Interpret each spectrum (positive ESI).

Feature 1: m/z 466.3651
67.0547	95	C5H7+
75.0266	720
81.0701	124	C6H9+
92.0529	102
95.0856	87	C7H11+
104.1072	177	C5H14NO+
114.0916	291	C6H12NO+
131.1181	215	C6H15N2O+
145.1014	81	C11H13+
147.0806	101	C10H11O+
175.0754	134	C11H11O2+
184.0737	141	C9H12O4+•
273.1856	106
344.2590	82
395.2959	88
403.2961	999	C24H39N2O3+ loss of C2H9NO
404.2997	274
430.3151	94
Annotation: Best ion formula, uncertain: C26H48N3O4+. This ion alone may not settle the call. RT 4.4 min.

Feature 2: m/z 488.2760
69.0703	40
70.0656	207	C4H8N+
86.0966	919	C5H12N+
87.1000	50
116.0708	999	C5H10NO2+
117.0741	52
Annotation: Best ion formula, uncertain: C26H38N3O6+. Likely class: Carboxylic acids and derivatives. RT 4.4 min.

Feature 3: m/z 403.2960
67.0547	427	C5H7+
72.0812	245	C4H10N+
81.0701	459	C6H9+
95.0856	181	C7H11+
109.1013	231	C8H13+
114.0915	999	C6H12NO+
131.1181	481	C6H15N2O+
147.0806	388	C10H11O+
151.0757	175	C9H11O2+
163.0755	262	C10H11O2+
175.0756	348	C11H11O2+
229.1437	183
245.1904	176	C17H25O+
255.1744	161	C18H23O+
269.1751	169
273.1852	280	C18H25O2+
344.2589	248	C22H34NO2+ loss of C2H5NO
403.2960	708	C24H39N2O3+ (precursor)
Annotation: Best ion formula, uncertain: C24H39N2O3+. RT 4.4 min.

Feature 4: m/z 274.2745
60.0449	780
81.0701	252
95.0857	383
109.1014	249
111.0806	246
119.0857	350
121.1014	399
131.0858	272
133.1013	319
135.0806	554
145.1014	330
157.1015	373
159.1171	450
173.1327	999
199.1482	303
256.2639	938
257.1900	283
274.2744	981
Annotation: Ion formula C16H36NO2+; adduct and structure open. A better scan would help confirm this. RT 4.4 min.

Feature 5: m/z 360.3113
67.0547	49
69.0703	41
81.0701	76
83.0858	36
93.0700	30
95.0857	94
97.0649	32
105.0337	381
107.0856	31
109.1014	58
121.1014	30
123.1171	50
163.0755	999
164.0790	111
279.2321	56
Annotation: Candidate ion formulas, none certain: C20H42NO4+ (score 0.85, explains 91%). Top candidate: [M+NH4]+ of C20H38O4. Under C20H42NO4+: fragment formulas: 279.2321 C18H31O2+, 123.1171 C9H15+, 109.1014 C8H13+, 105.0337 C7H5O+, 95.0857 C7H11+, 81.0701 C6H9+, 69.0703 C5H9+, 67.0547 C5H7+. RT 4.4 min.

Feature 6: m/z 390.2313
67.0546	295	C5H7+
79.0545	532	C6H7+
81.0701	487	C6H9+
93.0700	835	C7H9+
95.0857	447	C7H11+
107.0857	691	C8H11+
109.1014	240	C8H13+
119.0857	214	C9H11+
121.1014	863	C9H13+
133.1014	299	C10H13+
135.1170	999	C10H15+
147.1170	226	C11H15+
149.0236	616	C8H5O3+
149.1327	607	C11H17+
159.1171	270	C12H15+
163.1483	200	C12H19+
291.2322	814	C19H31O2+ loss of H5NO3S
355.2638	227
Annotation: Best ion formula, uncertain: C19H36NO5S+. This ion alone may not settle the call. RT 4.4 min.

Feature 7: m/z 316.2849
60.0449	999	C2H6NO+
81.0701	142	C6H9+
83.0858	86	C6H11+
93.0700	84	C7H9+
95.0856	118	C7H11+
107.0857	77	C8H11+
121.1014	186	C9H13+
133.1014	90	C10H13+
135.1169	106	C10H15+
137.0964	75	C9H13O+
149.0599	202
150.0632	154
151.1120	83	C10H15O+
249.1853	402
280.2638	112	C18H34NO+ loss of 2 H2O
281.2118	184
298.2746	112	C18H36NO2+ loss of H2O
316.2850	425	C18H38NO3+ (precursor)
Annotation: Likely formula C18H37NO3 ([M+H]+, ion C18H38NO3+). RT 4.4 min.

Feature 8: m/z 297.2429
67.0547	535	C5H7+
69.0703	238	C5H9+
71.0495	156	C4H7O+
81.0701	914	C6H9+
83.0858	181	C6H11+
93.0700	196	C7H9+
95.0856	999	C7H11+
97.1013	145	C7H13+
107.0856	193	C8H11+
109.1013	577	C8H13+
121.1013	280	C9H13+
123.1170	270	C9H15+
135.1170	223	C10H15+
147.1170	161	C11H15+
161.1327	172	C12H17+
261.2216	182	C18H29O+ loss of 2 H2O
279.2322	464	C18H31O2+ loss of H2O
280.2638	223
Annotation: A weak lead: FA 18:1;O2, C18H34O4, [M+H-H2O]+. RT 4.4 min.

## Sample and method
Organism: Mus musculus
MS platform: Q Exactive
Sample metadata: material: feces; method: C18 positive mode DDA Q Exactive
Dataset: Maternal Infant Mouse Antibiotics
Repository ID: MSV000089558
